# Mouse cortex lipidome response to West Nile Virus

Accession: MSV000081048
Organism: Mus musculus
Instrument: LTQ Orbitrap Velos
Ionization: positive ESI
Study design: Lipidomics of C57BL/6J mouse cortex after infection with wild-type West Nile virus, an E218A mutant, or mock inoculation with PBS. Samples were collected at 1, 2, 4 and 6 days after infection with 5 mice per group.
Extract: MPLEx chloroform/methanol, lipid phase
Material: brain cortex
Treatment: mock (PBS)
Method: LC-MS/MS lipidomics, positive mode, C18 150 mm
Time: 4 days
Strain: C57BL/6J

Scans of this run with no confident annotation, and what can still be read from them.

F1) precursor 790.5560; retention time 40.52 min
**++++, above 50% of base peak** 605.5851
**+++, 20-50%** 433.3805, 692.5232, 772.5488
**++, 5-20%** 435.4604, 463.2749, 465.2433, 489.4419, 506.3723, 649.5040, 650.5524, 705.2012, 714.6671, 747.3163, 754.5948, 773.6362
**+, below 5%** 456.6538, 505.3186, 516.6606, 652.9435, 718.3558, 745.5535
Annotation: Ion formula probably C42H81NO10P+. A better scan would help confirm this. Estimated probability 0.70.
Peaks: 772.5488 C42H79NO9P+ (H2O lost); 692.5232 C37H75NO8P+ (C5H6O2 lost); 649.5040 C39H69O7+ (C3H12NO3P lost); 605.5851 C40H77O3+ (C2H4NO7P lost); 489.4419 C29H62O3P+

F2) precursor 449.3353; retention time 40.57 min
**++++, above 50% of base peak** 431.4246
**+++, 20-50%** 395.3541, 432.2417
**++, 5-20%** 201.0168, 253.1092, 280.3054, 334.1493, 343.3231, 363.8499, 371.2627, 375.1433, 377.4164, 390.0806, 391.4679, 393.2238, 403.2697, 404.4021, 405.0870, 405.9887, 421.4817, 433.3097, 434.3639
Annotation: Ion formula probably C26H45N2O4+. A better scan would help confirm this.

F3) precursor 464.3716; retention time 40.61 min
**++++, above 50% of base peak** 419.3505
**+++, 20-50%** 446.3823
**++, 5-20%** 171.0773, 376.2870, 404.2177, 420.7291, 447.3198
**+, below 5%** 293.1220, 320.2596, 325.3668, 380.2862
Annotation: Ion formula probably C28H50NO4+. Estimated probability 0.76.
Peaks: 419.3505 C27H47O3+ (CH3NO lost)

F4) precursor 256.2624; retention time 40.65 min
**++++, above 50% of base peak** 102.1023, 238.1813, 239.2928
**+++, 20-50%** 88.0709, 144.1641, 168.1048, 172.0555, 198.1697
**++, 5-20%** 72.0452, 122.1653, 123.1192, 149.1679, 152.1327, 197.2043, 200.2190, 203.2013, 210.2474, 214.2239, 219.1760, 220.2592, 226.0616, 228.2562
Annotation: Ion formula probably C16H34NO+. A better scan would help confirm this.

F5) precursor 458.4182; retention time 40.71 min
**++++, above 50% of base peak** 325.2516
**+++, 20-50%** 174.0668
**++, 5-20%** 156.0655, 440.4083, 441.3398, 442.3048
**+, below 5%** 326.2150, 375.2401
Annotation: The ion is C27H56NO4+. A better scan would help confirm this.

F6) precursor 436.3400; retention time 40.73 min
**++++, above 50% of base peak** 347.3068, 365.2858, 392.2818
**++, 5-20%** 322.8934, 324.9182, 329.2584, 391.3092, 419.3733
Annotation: Ion formula probably C26H46NO4+.

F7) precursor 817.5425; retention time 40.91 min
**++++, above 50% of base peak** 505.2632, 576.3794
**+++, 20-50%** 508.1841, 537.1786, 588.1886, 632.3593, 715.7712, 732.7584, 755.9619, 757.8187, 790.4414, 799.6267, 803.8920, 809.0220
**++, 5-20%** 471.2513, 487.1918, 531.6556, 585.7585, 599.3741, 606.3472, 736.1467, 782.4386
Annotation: Ion formula probably C48H73N4O7+. Another ion of the same compound would help confirm this.

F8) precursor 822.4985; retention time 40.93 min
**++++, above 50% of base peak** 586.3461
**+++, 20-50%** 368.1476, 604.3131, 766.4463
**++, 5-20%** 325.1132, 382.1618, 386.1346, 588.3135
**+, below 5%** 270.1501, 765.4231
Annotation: C48H69N3NaO7+; most likely C48H69N3O7 as [M+Na]+. No structure assigned. A better scan would help confirm this. Estimated probability 0.83.
Structure candidates for C48H69N3O7 [M+Na]+, most likely first: CC(C)(C)c1cc(Cn2c(=O)n(Cc3cc(C(C)(C)C)c(O)c(C(C)(C)C)c3)c(=O)n(Cc3cc(C(C)(C)C)c(O)c(C(C)(C)CO)c3)c2=O)cc(C(C)(C)C)c1O (in silico) 5%; CC(C)(C)c1cc(Cn2c(=O)n(Cc3cc(C(C)(C)C)c(O)c(C(C)(C)C)c3)c(=O)n(C(O)c3cc(C(C)(C)C)c(O)c(C(C)(C)C)c3)c2=O)cc(C(C)(C)C)c1O (in silico) 3%; CC(C)(C)c1cc(Cn2c(=O)n(Cc3cc(C(C)(C)C)c(O)c(C(C)(C)C)c3)c(=O)n(Cc3cc(C(C)(C)C)c(O)c(C(C)(C)C)c3O)c2=O)cc(C(C)(C)C)c1O (in silico) 3%; none of these 89%
Peaks: 604.3131 C36H43N3NaO4+; 382.1618 C20H25NNaO5+; 368.1476 C21H22NO5+

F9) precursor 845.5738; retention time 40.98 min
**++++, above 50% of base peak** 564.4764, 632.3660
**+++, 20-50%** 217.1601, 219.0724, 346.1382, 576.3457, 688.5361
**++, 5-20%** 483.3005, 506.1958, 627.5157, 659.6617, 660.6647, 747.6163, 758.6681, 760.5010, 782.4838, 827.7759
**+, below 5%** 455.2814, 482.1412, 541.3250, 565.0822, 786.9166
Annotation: Ion formula probably C48H82N2O8P+. A better scan would help confirm this.

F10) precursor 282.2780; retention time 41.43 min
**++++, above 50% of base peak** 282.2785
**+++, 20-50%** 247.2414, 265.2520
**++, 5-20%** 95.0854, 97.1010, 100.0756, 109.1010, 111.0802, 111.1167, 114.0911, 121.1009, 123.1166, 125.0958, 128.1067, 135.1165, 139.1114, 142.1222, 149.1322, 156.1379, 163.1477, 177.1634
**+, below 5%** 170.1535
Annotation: Tentatively the lipid FA 18:1 amide (C18H35NO, [M+H]+). Estimated probability 0.50.
Peaks: 282.2785 C18H36NO+ precursor; 265.2520 C18H33O+ (NH3 lost); 247.2414 C18H31+ (H2O + NH3 lost); 170.1535 C10H20NO+ (C8H16 lost); 156.1379 C9H18NO+ (C9H18 lost); 149.1322 C11H17+ (C7H19NO lost); 142.1222 C8H16NO+ (C10H20 lost); 139.1114 C9H15O+ (C9H21N lost); 135.1165 C10H15+ (C8H21NO lost); 128.1067 C7H14NO+ (C11H22 lost); 125.0958 C8H13O+ (C10H23N lost); 123.1166 C9H15+ (C9H21NO lost); 121.1009 C9H13+ (C9H23NO lost); 114.0911 C6H12NO+ (C12H24 lost); 111.1167 C8H15+ (C10H21NO lost); 111.0802 C7H11O+ (C11H25N lost); 109.1010 C8H13+ (C10H23NO lost); 100.0756 C5H10NO+ (C13H26 lost); 97.1010 C7H13+ (C11H23NO lost); 95.0854 C7H11+ (C11H25NO lost)

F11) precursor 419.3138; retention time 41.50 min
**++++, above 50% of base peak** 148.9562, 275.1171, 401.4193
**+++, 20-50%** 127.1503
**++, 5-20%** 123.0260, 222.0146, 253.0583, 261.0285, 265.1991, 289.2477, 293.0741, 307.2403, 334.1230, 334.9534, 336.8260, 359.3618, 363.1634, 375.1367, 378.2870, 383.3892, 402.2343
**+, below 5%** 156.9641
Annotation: Ion formula probably C26H43O4+. A better scan would help confirm this. Much of the strong signal is not assigned to this ion.

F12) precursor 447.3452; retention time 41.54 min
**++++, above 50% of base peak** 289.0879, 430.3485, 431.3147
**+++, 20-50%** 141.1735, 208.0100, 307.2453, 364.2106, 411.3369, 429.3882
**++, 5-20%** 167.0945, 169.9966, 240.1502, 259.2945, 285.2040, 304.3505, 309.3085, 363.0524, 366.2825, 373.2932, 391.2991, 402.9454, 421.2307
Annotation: Ion formula probably C28H47O4+. A better scan would help confirm this. Much of the strong signal is not assigned to this ion.

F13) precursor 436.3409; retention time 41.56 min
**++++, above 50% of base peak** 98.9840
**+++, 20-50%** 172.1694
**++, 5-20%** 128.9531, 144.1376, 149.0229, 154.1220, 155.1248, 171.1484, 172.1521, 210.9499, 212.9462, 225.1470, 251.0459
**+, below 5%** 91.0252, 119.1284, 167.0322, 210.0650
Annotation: Ion formula probably C26H46NO4+. A better scan would help confirm this. Much of the strong signal is not assigned to this ion.

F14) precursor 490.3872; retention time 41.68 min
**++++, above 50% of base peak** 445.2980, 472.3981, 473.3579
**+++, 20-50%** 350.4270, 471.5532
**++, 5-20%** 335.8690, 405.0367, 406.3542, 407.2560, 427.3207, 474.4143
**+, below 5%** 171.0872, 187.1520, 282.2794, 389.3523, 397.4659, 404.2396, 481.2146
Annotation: Ion formula probably C30H52NO4+. Much of the strong signal is not assigned to this ion.

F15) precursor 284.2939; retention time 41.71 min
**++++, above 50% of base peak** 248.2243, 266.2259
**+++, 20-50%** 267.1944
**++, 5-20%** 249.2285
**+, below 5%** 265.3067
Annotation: Ion formula probably C18H38NO+. Much of the strong signal is not assigned to this ion.

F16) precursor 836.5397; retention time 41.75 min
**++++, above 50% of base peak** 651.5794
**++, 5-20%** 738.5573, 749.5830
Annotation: Ion formula probably C46H79NO10P+. A better scan would help confirm this.

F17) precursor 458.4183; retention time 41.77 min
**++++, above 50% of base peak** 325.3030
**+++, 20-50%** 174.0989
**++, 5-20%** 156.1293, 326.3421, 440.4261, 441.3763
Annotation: The ion is C27H56NO4+. A better scan would help confirm this. Much of the strong signal is not assigned to this ion.

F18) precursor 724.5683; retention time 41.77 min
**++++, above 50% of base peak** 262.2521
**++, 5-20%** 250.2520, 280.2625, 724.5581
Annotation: Tentatively the lipid HexCer 36:3;O2 (C42H77NO8, [M+H]+). Estimated probability 0.62.
Peaks: 280.2625 C18H34NO+; 262.2521 C18H32N+; 250.2520 C17H32N+

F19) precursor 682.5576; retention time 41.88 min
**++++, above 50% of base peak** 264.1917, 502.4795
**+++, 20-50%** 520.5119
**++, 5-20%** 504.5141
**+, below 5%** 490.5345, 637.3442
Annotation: Probably HexCer 34:1;O2, C40H77NO8, as [M+H-H2O]+. A better scan would help confirm this. Estimated probability 0.77.
Peaks: 504.5141 C34H66NO+ (C6H10O6 lost); 502.4795 C30H64NO4+ (C10H12O3 lost); 490.5345 C34H68N+ (C6H8O7 lost)

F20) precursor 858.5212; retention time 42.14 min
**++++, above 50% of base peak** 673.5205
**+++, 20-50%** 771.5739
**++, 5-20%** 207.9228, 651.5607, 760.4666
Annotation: The ion is C46H78NNaO10P+. A better scan would help confirm this.

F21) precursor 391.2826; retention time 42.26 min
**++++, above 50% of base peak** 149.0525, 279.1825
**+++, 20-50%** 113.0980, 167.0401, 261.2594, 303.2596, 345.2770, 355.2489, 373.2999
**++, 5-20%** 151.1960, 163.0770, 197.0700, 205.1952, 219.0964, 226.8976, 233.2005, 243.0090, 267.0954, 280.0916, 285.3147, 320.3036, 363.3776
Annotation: Ion formula probably C24H39O4+. Much of the strong signal is not assigned to this ion.

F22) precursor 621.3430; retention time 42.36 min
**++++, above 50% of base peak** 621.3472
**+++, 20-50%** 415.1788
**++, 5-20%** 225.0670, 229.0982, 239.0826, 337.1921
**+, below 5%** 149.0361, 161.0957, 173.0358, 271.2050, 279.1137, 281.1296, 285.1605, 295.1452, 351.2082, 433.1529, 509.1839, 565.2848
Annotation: Formula candidates: C34H55O6P2+ 0.61. If right, neutral C34H54O6P2, [M+H]+. Under C34H55O6P2+: assigned ions: 565.2848 C30H47O6P2+, 415.1788 C20H33O5P2+, 351.2082 C20H32O3P+, 337.1921 C19H30O3P+, 295.1452 C16H24O3P+, 285.1605 C15H26O3P+, 281.1296 C15H22O3P+, 271.2050 C19H27O+, 239.0826 C12H16O3P+, 229.0982 C11H18O3P+, 225.0670 C11H14O3P+, 161.0957 C11H13O+, 149.0361 C5H10O3P+.
